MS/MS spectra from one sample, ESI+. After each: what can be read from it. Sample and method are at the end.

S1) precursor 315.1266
strong (>30%): 105.0338 [C7H5O+] 149.0598 [C9H9O2+]
medium (5-30%): 150.0625
weak (<5%): 106.0364 148.9333 149.0159
ID: [M+H]+ of C18H18O5; probably Diethylene glycol dibenzoate, O=C(OCCOCCOC(=O)c1ccccc1)c1ccccc1 or a near isomer. RT 395 s.
Possible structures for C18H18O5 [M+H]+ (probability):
Diethylene glycol dibenzoate, O=C(OCCOCCOC(=O)c1ccccc1)c1ccccc1, p=47%
not listed, p=53%

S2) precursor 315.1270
strong (>30%): 149.0582 [C9H9O2+]
medium (5-30%): 105.0339 [C7H5O+] 106.0357 150.0603 151.0615
weak (<5%): 100.9365 202.0286 272.1356
ID: [M+H]+ of C18H18O5; probably Diethylene glycol dibenzoate, O=C(OCCOCCOC(=O)c1ccccc1)c1ccccc1 or a near isomer. RT 37 s.
Possible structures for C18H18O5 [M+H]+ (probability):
Diethylene glycol dibenzoate, O=C(OCCOCCOC(=O)c1ccccc1)c1ccccc1, p=41%
not listed, p=59%

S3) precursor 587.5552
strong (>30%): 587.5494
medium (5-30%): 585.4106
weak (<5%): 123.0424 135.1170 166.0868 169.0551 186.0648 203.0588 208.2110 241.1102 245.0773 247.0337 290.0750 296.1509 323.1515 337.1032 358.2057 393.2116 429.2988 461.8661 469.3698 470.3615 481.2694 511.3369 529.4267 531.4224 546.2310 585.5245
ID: Ion formula probably C36H72N2NaO2+. Another ion of the same compound would help confirm this. RT 1200 s.

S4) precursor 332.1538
strong (>30%): 149.0599 [C9H9O2+]
medium (5-30%): 105.0337 [C7H5O+] 150.0630
ID: Tentatively Diethylene glycol dibenzoate, O=C(OCCOCCOC(=O)c1ccccc1)c1ccccc1 (C18H18O5, [M+NH4]+). Likely class: Benzene and substituted derivatives. RT 313 s.
Possible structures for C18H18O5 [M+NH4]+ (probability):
Diethylene glycol dibenzoate, O=C(OCCOCCOC(=O)c1ccccc1)c1ccccc1, p=55%
not listed, p=45%

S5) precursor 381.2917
strong (>30%): 234.1136 291.1706 336.2285 [C18H30N3O3+]
medium (5-30%): 112.0741 126.0917 [C7H12NO+] 178.0892 180.1028 [C10H14NO2+] 206.1199 [C12H16NO2+] 225.1607 [C12H21N2O2+] 235.1155 236.1261 [C13H18NO3+] 263.1403 265.1530 [C14H21N2O3+] 279.1703 [C15H23N2O3+] 292.1768 322.2124 [C17H28N3O3+] 337.2331
weak (<5%): 178.1197 179.1044 226.1637 233.1158 235.1387 237.1431 261.1570 293.1812 306.2115 308.1927 338.2392
ID: Likely formula C20H36N4O3 ([M+H]+, ion C20H37N4O3+). RT 857 s.

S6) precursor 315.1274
strong (>30%): 105.0329 [C7H5O+] 149.0605 [C9H9O2+]
medium (5-30%): 150.0605
weak (<5%): 104.9992 151.0701 162.1053 168.8550
ID: [M+H]+ of C18H18O5; probably Diethylene glycol dibenzoate, O=C(OCCOCCOC(=O)c1ccccc1)c1ccccc1 or a near isomer. RT 267 s.
Possible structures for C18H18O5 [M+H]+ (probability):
Diethylene glycol dibenzoate, O=C(OCCOCCOC(=O)c1ccccc1)c1ccccc1, p=47%
not listed, p=53%

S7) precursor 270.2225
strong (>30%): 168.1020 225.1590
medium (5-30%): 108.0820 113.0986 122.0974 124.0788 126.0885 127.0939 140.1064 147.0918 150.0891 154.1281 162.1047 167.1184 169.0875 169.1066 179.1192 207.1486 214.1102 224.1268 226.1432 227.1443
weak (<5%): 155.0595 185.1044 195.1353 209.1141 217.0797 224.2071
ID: Fragments with one fitting formula: 122.0974 C8H12N+, 108.0820 C7H10N+. No formula scored well. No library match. RT 834 s.

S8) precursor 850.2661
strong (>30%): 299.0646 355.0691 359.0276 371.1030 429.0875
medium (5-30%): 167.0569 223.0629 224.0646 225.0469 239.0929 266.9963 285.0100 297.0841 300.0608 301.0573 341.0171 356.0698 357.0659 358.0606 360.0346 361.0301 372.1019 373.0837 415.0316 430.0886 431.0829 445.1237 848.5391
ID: Reads as siloxane background ion. RT 840 s.

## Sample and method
Study organism: Colostethus panamansis
Instrument: maXis
Extract: ethyl acetate
Medium: R2A broth
Setting: ventral skin
Title: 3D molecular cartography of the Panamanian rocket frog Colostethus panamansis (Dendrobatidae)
